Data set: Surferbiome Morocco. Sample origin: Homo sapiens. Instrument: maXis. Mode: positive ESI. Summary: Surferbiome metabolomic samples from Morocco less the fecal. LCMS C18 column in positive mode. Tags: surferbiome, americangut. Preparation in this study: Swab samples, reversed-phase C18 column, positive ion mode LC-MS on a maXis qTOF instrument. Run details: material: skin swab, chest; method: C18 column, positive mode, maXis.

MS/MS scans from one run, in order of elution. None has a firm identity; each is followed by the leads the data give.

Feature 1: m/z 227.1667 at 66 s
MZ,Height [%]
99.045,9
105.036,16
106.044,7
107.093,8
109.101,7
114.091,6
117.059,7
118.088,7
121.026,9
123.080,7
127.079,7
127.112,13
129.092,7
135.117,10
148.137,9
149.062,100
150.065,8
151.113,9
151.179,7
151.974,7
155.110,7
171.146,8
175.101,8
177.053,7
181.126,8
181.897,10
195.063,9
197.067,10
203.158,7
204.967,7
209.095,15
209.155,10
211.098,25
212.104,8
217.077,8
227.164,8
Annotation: Best ion formula, uncertain: C13H23O3+. This spectrum alone may not be enough to confirm it. Some main peaks are unassigned, so the spectrum may be mixed.

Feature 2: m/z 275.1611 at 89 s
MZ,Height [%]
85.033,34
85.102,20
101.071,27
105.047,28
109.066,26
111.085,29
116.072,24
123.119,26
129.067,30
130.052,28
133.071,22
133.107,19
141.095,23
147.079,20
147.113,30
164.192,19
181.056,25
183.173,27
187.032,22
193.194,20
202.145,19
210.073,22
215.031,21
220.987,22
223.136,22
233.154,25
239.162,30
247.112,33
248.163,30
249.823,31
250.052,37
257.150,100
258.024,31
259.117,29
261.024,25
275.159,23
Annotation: Mass differences fit H2O to 257.150. By mass alone: 147.113 C6H15N2O2+, 123.119 C9H15+, 116.072 C5H10NO2+, 101.071 C4H9N2O+, 85.102 C6H13+.

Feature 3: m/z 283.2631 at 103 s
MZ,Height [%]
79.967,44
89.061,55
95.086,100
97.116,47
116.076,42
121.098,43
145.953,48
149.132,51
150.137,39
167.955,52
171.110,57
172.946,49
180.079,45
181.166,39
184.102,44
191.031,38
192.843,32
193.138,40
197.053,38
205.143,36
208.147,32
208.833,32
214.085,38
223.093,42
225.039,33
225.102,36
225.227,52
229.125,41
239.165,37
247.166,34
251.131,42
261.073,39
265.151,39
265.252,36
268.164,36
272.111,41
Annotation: Mass differences fit H2O to 265.252. By mass alone: 89.061 C4H9O2+.

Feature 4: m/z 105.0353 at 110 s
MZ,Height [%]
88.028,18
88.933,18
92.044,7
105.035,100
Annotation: Best ion formula, uncertain: C7H5O+. Possibly formed in the source.

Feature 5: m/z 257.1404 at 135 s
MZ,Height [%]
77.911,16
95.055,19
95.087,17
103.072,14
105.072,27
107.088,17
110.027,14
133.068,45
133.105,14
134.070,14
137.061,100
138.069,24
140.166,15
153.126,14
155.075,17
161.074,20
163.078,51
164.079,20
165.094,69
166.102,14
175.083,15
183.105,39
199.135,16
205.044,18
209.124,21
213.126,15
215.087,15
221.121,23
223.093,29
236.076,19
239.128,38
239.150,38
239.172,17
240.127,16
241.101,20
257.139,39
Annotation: Best ion formula, uncertain: C13H21O5+. Some main peaks are unassigned, so the spectrum may be mixed.

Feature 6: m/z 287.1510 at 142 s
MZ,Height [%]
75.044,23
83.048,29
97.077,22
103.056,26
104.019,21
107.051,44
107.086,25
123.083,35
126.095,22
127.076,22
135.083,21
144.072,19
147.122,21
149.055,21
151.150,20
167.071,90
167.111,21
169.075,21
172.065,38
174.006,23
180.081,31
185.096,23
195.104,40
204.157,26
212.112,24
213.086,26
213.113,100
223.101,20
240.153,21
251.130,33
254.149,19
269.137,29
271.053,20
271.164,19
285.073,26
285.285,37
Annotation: Formula candidates: C15H19N4O2+ (score 0.14, explains 69%). Mass differences fit 2 H2O to 251.130, C6H12O6 to 107.086. By mass alone: 151.150 C11H19+, 123.083 C8H11O+, 97.077 C5H9N2+, 75.044 C3H7O2+.

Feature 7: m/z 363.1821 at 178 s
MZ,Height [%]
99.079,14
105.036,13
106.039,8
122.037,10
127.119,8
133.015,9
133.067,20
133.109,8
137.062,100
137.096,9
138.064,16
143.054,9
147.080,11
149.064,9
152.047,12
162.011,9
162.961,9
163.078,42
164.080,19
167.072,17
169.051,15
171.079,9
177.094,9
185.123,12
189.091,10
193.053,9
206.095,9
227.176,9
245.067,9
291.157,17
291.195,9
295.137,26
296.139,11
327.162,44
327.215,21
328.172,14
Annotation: [M+H]+ of C20H26O6; a weak lead is Secoisolariciresinol, COc1cc(CC(CO)C(CO)Cc2ccc(O)c(OC)c2)ccc1O or something close to it.
Fragment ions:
- 105.036 C7H5O+
- 133.015 C4H5O5+
- 133.067 C9H9O+
- 137.062 C8H9O2+
- 137.096 C9H13O+
- 163.078 C10H11O2+
- 167.072 C9H11O3+
- 169.051 C8H9O4+
- 177.094 C11H13O2+
- 189.091 C12H13O2+
- 193.053 C10H9O4+
- 291.195 C18H27O3+
- 295.137 C19H19O3+
- 327.162 C20H23O4+
Structure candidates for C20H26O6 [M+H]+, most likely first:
- Secoisolariciresinol, COc1cc(CC(CO)C(CO)Cc2ccc(O)c(OC)c2)ccc1O 32%
- COc1cc(CC(CO)C(CO)Cc2ccc(O)c(CO)c2)ccc1O 12%
- Tetrahydrodehydrodiconiferyl alcohol, COc1cc(CC(CO)c2cc(CCCO)cc(OC)c2O)ccc1O 9%
- other 47%

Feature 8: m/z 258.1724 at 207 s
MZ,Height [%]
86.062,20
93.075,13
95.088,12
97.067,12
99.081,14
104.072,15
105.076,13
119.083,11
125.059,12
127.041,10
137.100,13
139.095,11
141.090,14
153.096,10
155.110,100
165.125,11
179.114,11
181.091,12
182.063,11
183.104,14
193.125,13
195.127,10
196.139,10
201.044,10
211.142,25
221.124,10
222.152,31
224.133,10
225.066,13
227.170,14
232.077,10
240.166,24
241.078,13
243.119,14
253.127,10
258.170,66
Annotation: Best ion formula, uncertain: C13H24NO4+.
